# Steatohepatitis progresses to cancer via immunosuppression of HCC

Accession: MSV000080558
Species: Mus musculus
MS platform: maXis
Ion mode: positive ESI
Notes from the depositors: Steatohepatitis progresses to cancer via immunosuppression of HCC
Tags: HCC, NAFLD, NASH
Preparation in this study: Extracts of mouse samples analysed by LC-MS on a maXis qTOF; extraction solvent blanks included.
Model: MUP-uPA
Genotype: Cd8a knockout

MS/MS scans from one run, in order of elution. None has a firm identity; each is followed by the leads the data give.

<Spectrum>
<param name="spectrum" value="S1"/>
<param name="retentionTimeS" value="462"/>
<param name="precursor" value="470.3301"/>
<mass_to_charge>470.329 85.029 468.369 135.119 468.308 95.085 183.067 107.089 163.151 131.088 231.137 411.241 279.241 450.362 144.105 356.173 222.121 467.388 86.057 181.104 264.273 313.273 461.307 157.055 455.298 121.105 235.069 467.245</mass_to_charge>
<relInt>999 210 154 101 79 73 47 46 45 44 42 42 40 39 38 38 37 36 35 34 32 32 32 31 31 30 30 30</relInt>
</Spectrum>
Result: Ion formula probably C27H45NNaO4+. Another ion of the same compound would help confirm this.

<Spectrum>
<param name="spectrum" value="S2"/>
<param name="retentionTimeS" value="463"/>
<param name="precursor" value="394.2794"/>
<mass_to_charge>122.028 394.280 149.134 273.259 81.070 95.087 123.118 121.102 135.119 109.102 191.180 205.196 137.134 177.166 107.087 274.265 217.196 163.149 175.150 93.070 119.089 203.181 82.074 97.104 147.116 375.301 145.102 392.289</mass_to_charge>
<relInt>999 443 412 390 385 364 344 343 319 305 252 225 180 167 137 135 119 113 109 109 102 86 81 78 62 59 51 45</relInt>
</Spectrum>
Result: [M+H]+ of C23H39NO2S; best candidate, uncertain: S-geranylgeranyl-cysteine, CC(C)=CCCC(C)=CCCC(C)=CCCC(C)=CCSCC(N)C(=O)O. Class: Prenol lipids.
Structure candidates for C23H39NO2S [M+H]+, most likely first: 0.55 S-geranylgeranyl-cysteine, CC(C)=CCCC(C)=CCCC(C)=CCCC(C)=CCSCC(N)C(=O)O; 0.06 CC(C)=CCCC(C)=CCC(C=C(C)CCC=C(C)C)SCC(N)C(=O)O; 0.05 CC(C)=CCCC(C)=CCCC(C)=CCCC(C)=CCNC(CS)C(=O)O; 0.03 CC(C)=CCCC(C)=CCCC(C)=CCCC(C)=CCOC(=O)C(N)CS; 0.31 not listed
Peaks: m/z 394.280 precursor; m/z 205.196 C15H25+; m/z 191.180 C14H23+; m/z 177.166 C13H21+; m/z 163.149 C12H19+; m/z 149.134 C11H17+; m/z 147.116 C11H15+; m/z 145.102 C11H13+; m/z 137.134 C10H17+; m/z 123.118 C9H15+; m/z 122.028 C3H8NO2S+; m/z 121.102 C9H13+; m/z 119.089 C6H15S+; m/z 109.102 C8H13+; m/z 107.087 C8H11+; m/z 95.087 C7H11+; m/z 93.070 C7H9+; m/z 81.070 C6H9+

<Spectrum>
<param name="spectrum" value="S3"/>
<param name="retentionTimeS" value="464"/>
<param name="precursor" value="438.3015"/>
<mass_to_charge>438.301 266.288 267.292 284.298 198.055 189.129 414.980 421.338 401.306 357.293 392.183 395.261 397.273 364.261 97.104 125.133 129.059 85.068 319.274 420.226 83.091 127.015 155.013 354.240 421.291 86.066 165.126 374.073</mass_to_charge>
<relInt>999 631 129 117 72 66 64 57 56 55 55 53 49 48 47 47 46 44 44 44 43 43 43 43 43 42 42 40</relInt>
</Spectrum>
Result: Ion formula probably C21H45NO6P+.

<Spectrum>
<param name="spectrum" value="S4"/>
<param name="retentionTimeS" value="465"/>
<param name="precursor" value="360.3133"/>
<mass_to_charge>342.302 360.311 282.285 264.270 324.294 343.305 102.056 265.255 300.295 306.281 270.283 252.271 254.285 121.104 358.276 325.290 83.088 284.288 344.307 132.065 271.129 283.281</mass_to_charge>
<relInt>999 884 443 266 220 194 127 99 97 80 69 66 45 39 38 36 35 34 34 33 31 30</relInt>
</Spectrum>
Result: A weak lead: Cer 20:0;O3, C20H41NO4, [M+H]+.
Peaks: m/z 360.311 precursor; m/z 342.302 C20H40NO3+ (H2O lost); m/z 306.281 C20H36NO+ (3 H2O lost); m/z 265.255 C18H33O+ (C2H9NO3 lost); m/z 264.270 C18H34N+ (C2H8O4 lost); m/z 254.285 C17H36N+; m/z 252.271 C17H34N+; m/z 102.056 C4H8NO2+

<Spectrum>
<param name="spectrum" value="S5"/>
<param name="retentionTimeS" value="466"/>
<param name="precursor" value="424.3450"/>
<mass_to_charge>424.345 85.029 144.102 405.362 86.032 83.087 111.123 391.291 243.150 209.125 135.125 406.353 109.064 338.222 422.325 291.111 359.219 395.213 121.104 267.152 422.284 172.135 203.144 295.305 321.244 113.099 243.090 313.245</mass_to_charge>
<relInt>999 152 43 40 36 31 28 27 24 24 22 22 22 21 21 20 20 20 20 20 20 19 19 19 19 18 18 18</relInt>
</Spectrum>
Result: Ion formula probably C25H46NO4+.

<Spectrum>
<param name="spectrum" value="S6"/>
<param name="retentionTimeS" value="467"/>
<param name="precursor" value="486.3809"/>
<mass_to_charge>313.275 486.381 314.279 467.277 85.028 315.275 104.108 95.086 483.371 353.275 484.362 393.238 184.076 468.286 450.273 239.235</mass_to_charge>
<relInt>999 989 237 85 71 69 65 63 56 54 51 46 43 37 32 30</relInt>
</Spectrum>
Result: Low-mass fragments fit 104.108 C5H14NO+. Formula candidates: C27H52NO6+ (65% of fragment height).

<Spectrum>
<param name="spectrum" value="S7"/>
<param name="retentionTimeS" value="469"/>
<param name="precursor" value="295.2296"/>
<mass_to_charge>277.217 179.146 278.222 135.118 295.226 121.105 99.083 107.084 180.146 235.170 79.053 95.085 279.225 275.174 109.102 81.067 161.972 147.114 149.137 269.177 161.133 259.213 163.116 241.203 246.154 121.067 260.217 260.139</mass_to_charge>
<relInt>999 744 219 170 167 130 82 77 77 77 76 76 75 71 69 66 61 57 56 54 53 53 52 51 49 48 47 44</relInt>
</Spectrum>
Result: Composition C18H31O3+; not identified further. This scan alone may not settle the call.
Peaks: m/z 295.226 precursor; m/z 277.217 C18H29O2+ (H2O lost); m/z 235.170 C15H23O2+ (C3H8O lost); m/z 161.133 C12H17+; m/z 135.118 C10H15+; m/z 109.102 C8H13+; m/z 107.084 C8H11+; m/z 95.085 C7H11+; m/z 79.053 C6H7+

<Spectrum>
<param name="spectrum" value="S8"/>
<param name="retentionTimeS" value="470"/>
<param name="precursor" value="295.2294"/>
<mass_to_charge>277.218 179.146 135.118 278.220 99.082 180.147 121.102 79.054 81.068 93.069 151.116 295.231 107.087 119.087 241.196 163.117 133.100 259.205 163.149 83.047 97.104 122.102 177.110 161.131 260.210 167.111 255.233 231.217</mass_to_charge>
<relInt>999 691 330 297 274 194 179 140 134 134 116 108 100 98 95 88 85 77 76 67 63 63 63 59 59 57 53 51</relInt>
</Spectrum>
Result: A weak lead: FA 18:3;O, C18H30O3, [M+H]+.
Peaks: m/z 277.218 C18H29O2+ (H2O lost); m/z 259.205 C18H27O+ (2 H2O lost); m/z 241.196 C18H25+ (3 H2O lost); m/z 163.149 C12H19+; m/z 161.131 C12H17+; m/z 135.118 C10H15+; m/z 133.100 C10H13+; m/z 121.102 C9H13+; m/z 119.087 C9H11+; m/z 99.082 C6H11O+; m/z 93.069 C7H9+; m/z 81.068 C6H9+; m/z 79.054 C6H7+

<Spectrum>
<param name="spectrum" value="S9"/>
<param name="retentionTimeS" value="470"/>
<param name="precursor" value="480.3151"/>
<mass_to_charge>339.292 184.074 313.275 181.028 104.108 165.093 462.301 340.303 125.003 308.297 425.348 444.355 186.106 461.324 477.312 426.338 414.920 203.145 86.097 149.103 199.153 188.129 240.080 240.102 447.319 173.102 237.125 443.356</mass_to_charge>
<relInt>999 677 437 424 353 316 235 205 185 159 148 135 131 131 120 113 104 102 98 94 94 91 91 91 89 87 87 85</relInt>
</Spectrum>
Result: Composition C23H47NO7P+; not identified further. Class: Glycerophospholipids. This scan alone may not settle the call.
Peaks: m/z 462.301 C23H45NO6P+ (H2O lost); m/z 339.292 C21H39O3+; m/z 313.275 C19H37O3+; m/z 308.297 C20H38NO+; m/z 203.145 C14H19O+; m/z 188.129 C9H18NO3+; m/z 104.108 C5H14NO+; m/z 86.097 C5H12N+

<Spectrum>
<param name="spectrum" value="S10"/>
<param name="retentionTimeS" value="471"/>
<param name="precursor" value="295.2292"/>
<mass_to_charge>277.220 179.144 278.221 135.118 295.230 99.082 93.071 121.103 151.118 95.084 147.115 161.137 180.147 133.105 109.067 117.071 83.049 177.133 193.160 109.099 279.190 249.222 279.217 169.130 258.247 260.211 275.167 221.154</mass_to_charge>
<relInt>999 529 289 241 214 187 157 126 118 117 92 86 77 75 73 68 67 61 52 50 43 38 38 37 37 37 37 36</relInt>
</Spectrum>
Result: Likely formula C18H30O3 ([M+H]+, ion C18H31O3+).

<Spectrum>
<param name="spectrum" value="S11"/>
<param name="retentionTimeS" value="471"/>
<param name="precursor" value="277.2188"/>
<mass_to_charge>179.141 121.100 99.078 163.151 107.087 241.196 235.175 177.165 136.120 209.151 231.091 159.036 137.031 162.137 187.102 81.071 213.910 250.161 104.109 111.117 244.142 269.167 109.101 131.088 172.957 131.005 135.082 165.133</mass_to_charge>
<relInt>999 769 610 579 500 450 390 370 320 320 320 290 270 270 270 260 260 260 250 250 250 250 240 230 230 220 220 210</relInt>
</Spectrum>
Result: Neutral losses: 2 H2O to 241.196. Low-mass fragments fit 111.117 C8H15+, 107.087 C8H11+, 81.071 C6H9+.

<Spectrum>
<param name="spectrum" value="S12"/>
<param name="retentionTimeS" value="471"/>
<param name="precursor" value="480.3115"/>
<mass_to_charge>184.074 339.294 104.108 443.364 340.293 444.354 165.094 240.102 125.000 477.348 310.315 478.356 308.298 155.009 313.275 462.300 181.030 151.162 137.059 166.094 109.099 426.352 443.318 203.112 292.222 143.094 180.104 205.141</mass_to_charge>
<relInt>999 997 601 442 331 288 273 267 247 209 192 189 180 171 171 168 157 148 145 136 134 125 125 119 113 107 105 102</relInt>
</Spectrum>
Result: Ion formula probably C23H47NO7P+.

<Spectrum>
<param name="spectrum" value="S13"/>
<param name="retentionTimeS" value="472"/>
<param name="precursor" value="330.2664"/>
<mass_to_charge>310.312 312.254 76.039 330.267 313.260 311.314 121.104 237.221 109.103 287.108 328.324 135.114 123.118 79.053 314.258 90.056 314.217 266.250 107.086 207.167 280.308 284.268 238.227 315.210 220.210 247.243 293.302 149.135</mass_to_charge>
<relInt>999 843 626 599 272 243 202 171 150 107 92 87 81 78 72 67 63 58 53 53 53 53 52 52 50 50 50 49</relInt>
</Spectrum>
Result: Composition C18H36NO4+; not identified further.

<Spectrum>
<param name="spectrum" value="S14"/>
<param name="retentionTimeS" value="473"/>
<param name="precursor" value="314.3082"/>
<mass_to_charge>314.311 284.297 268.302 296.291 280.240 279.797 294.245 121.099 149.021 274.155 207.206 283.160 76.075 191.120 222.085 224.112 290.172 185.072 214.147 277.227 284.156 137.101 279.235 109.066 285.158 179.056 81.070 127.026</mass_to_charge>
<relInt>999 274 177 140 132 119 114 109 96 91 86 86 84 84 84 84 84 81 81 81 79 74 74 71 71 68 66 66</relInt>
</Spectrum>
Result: Neutral losses: CH2O to 284.297, CH2O2 to 268.302. Low-mass fragments fit 81.070 C6H9+, 76.075 C3H10NO+. Formula candidates: C19H40NO2+ (25% of fragment height).

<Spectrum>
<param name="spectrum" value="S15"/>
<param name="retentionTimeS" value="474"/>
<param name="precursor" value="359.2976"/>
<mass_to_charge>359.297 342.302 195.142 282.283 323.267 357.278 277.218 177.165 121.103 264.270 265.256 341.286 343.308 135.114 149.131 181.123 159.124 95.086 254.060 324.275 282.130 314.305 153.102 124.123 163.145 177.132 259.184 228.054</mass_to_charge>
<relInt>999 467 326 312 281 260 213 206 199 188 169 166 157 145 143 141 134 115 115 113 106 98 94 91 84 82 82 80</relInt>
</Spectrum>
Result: Composition C24H39O2+; not identified further. This scan alone may not settle the call. Much of the strong signal is not assigned to this ion.

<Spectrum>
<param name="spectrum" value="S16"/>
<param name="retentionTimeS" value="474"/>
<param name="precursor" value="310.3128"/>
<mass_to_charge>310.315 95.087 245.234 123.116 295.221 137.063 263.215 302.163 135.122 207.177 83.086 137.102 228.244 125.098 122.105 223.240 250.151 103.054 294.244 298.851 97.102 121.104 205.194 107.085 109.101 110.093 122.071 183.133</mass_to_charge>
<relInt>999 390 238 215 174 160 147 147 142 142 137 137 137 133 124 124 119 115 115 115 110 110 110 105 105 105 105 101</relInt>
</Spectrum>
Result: Low-mass fragments fit 97.102 C7H13+, 95.087 C7H11+, 83.086 C6H11+.

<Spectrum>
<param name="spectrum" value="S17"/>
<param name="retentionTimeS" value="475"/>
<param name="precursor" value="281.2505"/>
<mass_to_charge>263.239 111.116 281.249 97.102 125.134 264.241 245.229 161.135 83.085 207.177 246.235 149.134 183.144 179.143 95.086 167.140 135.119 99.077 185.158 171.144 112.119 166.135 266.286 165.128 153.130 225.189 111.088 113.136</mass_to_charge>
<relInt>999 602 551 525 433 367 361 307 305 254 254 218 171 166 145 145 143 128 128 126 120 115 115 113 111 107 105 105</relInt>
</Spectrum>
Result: A weak lead: FA 18:2, C18H32O2, [M+H]+.
Peaks: m/z 281.249 precursor; m/z 263.239 C18H31O+ (H2O lost); m/z 207.177 C14H23O+ (C4H10O lost); m/z 179.143 C12H19O+; m/z 165.128 C11H17O+; m/z 125.134 C9H17+; m/z 111.116 C8H15+; m/z 97.102 C7H13+; m/z 95.086 C7H11+; m/z 83.085 C6H11+

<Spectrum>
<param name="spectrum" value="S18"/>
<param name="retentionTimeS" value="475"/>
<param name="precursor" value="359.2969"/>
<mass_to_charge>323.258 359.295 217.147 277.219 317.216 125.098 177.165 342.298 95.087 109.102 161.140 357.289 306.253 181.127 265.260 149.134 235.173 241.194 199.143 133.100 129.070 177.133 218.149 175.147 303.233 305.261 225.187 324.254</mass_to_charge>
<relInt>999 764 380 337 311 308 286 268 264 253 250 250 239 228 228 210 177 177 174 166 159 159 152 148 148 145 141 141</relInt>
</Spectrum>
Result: Composition C24H39O2+; not identified further. This scan alone may not settle the call.

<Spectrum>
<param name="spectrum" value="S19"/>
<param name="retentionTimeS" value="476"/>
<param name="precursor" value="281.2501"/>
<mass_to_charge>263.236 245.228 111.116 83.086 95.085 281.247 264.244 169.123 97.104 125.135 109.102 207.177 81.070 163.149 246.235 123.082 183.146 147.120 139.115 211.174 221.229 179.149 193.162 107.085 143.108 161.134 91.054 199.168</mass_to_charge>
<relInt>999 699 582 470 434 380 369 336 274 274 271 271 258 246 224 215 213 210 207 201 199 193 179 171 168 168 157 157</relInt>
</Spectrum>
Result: Likely formula C18H32O2 ([M+H]+, ion C18H33O2+). Class: Fatty Acyls.
Peaks: m/z 281.247 precursor; m/z 263.236 C18H31O+ (H2O lost); m/z 245.228 C18H29+ (2 H2O lost); m/z 199.168 C12H23O2+ (C6H10 lost); m/z 169.123 C10H17O2+; m/z 163.149 C12H19+; m/z 143.108 C8H15O2+; m/z 123.082 C8H11O+; m/z 111.116 C8H15+; m/z 109.102 C8H13+; m/z 107.085 C8H11+; m/z 95.085 C7H11+; m/z 91.054 C7H7+; m/z 83.086 C6H11+; m/z 81.070 C6H9+
